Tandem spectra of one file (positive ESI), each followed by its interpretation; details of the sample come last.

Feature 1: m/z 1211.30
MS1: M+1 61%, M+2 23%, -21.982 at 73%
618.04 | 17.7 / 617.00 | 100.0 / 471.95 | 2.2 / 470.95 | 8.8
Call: The ion is C54H60NaO30+. Another ion of the same compound would help confirm this. Retention 34.3 min. Collision energy 35.

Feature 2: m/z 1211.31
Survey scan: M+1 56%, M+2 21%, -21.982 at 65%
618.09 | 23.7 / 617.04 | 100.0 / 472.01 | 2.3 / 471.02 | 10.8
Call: The ion is C54H60NaO30+. Another ion of the same compound would help confirm this. Retention 34.4 min. Collision energy 35.

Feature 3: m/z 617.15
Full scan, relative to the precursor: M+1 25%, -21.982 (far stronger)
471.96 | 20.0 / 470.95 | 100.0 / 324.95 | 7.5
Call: The ion is C27H30NaO15+. Another ion of the same compound would help confirm this. Retention 34.4 min. Collision energy 35.

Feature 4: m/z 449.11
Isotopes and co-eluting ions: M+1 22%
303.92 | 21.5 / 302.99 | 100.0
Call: The ion is C21H21O11+. May be an in-source fragment. Retention 34.5 min. Collision energy 35.

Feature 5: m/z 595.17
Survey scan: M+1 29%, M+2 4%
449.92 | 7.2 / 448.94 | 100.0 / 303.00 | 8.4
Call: The ion is C27H31O15+. This scan alone may not settle the call. Retention 34.5 min. Collision energy 35.

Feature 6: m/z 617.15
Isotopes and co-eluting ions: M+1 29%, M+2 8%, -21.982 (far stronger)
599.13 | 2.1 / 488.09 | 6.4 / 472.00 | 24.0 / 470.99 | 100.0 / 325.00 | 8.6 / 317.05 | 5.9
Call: The ion is C27H30NaO15+. Another ion of the same compound would help confirm this. Retention 34.5 min. Collision energy 35.

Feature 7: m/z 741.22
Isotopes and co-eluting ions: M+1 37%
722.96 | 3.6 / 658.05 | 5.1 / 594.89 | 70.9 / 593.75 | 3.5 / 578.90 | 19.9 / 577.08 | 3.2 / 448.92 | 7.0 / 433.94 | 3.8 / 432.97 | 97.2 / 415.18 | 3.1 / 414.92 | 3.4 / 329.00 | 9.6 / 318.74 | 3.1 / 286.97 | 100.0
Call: Best ion formula, uncertain: C33H41O19+. This spectrum alone may not be enough to confirm it. Retention 34.6 min. Collision energy 35.

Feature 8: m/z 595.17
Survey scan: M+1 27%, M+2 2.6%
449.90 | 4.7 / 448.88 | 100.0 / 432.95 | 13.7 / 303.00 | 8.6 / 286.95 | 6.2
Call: The ion is C27H31O15+. This scan alone may not settle the call. Retention 34.6 min. Collision energy 35.

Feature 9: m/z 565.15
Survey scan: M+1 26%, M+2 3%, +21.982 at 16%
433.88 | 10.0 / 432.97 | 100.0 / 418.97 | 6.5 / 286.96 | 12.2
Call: The ion is C26H29O14+. This scan alone may not settle the call. Retention 34.7 min. Collision energy 35.

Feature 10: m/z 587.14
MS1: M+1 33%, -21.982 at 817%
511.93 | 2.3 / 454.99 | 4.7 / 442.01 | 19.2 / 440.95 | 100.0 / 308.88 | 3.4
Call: Best ion formula, uncertain: C26H28NaO14+. Another ion of the same compound would help confirm this. Retention 34.7 min. Collision energy 35.

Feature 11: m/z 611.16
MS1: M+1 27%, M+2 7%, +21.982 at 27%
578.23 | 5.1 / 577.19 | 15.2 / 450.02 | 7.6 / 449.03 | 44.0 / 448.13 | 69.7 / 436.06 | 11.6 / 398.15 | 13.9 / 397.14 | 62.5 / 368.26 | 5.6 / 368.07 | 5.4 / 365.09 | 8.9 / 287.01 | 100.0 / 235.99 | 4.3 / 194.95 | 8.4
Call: Best ion formula, uncertain: C27H31O16+. This spectrum alone may not be enough to confirm it. Retention 34.7 min. Collision energy 35.

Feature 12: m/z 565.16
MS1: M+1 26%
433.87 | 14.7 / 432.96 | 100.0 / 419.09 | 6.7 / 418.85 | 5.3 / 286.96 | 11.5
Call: Best ion formula, uncertain: C26H29O14+. This scan alone may not settle the call. Retention 34.9 min. Collision energy 35.

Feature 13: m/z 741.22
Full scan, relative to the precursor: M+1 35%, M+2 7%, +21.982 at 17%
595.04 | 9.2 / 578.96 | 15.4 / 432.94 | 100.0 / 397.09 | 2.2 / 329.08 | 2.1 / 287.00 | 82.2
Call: The ion is C33H41O19+. This scan alone may not settle the call. Retention 35.1 min. Collision energy 35.

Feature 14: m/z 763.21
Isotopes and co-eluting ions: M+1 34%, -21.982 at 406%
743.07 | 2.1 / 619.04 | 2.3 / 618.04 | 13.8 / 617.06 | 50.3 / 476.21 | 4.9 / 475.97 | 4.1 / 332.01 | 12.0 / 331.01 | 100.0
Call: C33H40NaO19+; most likely C33H40O19 as [M+Na]+. No structure assigned. Another ion of the same compound would help confirm this. Estimated probability 0.90. Retention 35.3 min. Collision energy 35.

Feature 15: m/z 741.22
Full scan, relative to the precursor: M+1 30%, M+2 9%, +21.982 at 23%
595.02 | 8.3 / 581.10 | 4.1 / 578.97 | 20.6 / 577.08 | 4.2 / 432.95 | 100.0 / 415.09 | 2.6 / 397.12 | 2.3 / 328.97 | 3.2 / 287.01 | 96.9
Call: The ion is C33H41O19+. This scan alone may not settle the call. Retention 35.3 min. Collision energy 35.

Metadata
Organism listed for the study: Lotus japonicus
MS platform: LTQ-FT (Thermo Fisher Scientific)
Sample: organism: Lotus japonicus; ecotype: MG-20; tissue: stem
Title: Metabolic profiling of flavonoids in Lotus japonicus
